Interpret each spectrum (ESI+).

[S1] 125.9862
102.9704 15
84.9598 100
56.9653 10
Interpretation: Probably not a sample metabolite as such: calcium adduct ion, CaC3H4NO2+. Confidence 0.65. tR 132 s.

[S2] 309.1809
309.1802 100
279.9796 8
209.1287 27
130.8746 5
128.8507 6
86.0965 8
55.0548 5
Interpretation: Ion C16H25N2O4+, likely [M+H]+ of C16H24N2O4; structure open. Confidence 0.76. tR 138 s.
Ranked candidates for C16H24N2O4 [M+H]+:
COCC(NC(=O)OC(C)(C)C)C(=O)NCc1ccccc1 (0.09)
CC=C(C)C(=O)OCC1=CCN2CCC(OC(=O)NCC)C12 (0.04)
none of these (0.87)
Peaks:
309.1802 C16H25N2O4+ (precursor)
209.1287 C11H17N2O2+
86.0965 C5H12N+
55.0548 C4H7+

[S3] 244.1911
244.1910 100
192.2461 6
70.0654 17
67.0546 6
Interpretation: Ion C13H26NO3+, likely [M+H]+ of C13H25NO3; structure open. Confidence 0.81. tR 146 s.
Ranked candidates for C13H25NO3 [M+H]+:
tert-butyl 2-(3-hydroxypropyl)piperidine-1-carboxylate, CC(C)(C)OC(=O)N1CCCCC1CCCO (0.13)
N-(2,2-dimethyloxan-4-yl)-N-(3-hydroxypropyl)propanamide, CCC(=O)N(CCCO)C1CCOC(C)(C)C1 (0.05)
none of these (0.82)
Peaks:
244.1910 C13H26NO3+ (precursor)
70.0654 C4H8N+
67.0546 C5H7+

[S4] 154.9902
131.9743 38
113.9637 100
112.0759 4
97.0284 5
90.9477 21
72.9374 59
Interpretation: Reads as inorganic or metal-containing ion. Confidence 0.80. tR 149 s.

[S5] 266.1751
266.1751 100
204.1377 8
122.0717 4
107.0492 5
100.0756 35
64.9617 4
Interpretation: Ion C15H24NO3+, likely [M+H]+ of C15H23NO3; structure open. Confidence 0.89. tR 151 s.
Peaks:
266.1751 C15H24NO3+ (precursor)
204.1377 C13H18NO+ (C2H6O2 lost)
122.0717 C8H10O+•
107.0492 C7H7O+
100.0756 C5H10NO+

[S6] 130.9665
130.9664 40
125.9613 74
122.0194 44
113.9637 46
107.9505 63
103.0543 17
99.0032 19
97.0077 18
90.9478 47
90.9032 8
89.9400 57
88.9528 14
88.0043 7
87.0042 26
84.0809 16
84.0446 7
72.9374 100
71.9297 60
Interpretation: Probably not a sample metabolite as such: iron adduct ion, FeC2H5NO2+. Confidence 0.97. tR 155 s.

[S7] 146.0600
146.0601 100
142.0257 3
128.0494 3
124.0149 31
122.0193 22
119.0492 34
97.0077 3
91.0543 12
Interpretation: The ion is C9H8NO+. tR 156 s.

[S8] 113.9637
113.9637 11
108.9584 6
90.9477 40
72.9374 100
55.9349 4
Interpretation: Probably not a sample metabolite as such: iron adduct ion, FeC2H4NO+. Confidence 0.97. tR 159 s.

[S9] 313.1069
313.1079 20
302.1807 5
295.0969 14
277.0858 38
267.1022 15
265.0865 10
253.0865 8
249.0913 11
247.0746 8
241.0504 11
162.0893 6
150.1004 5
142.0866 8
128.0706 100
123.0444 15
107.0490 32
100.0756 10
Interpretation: The ion is C18H17O5+. Confidence 0.99. tR 159 s.
Peaks:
313.1079 C18H17O5+ (precursor)
295.0969 C18H15O4+ (H2O lost)
277.0858 C18H13O3+ (2 H2O lost)
267.1022 C17H15O3+ (CH2O2 lost)
265.0865 C17H13O3+ (CH4O2 lost)
253.0865 C16H13O3+ (C2H4O2 lost)
249.0913 C17H13O2+ (CH2O2 + H2O lost)
247.0746 C17H11O2+ (CH6O3 lost)
241.0504 C14H9O4+ (C4H8O lost)
123.0444 C7H7O2+
107.0490 C7H7O+

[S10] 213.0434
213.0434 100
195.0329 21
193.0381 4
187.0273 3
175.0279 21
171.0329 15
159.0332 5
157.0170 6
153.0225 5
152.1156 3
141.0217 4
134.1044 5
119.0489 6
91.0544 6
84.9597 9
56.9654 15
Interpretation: Probably not a sample metabolite as such: calcium adduct ion, CaC8H13O4+. Confidence 0.94. tR 160 s.

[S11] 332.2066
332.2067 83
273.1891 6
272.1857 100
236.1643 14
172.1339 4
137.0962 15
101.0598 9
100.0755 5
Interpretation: Ion C16H30NO6+, likely [M+H]+ of C16H29NO6; structure open. Confidence 0.78. tR 160 s.
Peaks:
332.2067 C16H30NO6+ (precursor)
272.1857 C14H26NO4+ (C2H4O2 lost)
236.1643 C14H22NO2+ (C2H8O4 lost)
172.1339 C9H18NO2+
137.0962 C9H13O+
101.0598 C5H9O2+
100.0755 C5H10NO+

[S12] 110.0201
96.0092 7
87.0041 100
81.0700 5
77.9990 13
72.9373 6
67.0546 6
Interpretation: Probably not a sample metabolite as such: magnesium adduct ion, MgC2H4N3O+. A better scan would help confirm this. Confidence 0.90. tR 165 s.

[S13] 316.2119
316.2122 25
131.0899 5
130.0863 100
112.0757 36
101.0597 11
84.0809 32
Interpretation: Ion C16H30NO5+, likely [M+H]+ of C16H29NO5; structure open. Confidence 0.73. tR 166 s.
Peaks:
316.2122 C16H30NO5+ (precursor)
130.0863 C6H12NO2+
112.0757 C6H10NO+
101.0597 C5H9O2+
84.0809 C5H10N+

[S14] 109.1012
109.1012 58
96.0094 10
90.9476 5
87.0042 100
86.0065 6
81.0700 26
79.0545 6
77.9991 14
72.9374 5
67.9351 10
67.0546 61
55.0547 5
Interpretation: The ion is C8H13+. tR 172 s.

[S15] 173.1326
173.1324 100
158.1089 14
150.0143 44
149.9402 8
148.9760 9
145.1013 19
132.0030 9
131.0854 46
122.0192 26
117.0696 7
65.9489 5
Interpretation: The ion is C13H17+. tR 173 s.

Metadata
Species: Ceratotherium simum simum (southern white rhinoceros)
Mass spectrometer: Q Exactive
Preparation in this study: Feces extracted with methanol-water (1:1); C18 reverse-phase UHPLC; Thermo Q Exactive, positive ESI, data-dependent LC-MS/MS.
Sex: female
Latitude and longitude as deposited: 32.88 N, 117.23 W
Extract: methanol-water (1:1)
Material: feces
Health: healthy
Method: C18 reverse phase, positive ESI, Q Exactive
Setting: zoo
Study: SD Zoo - Rhino fecal samples 2019
Repository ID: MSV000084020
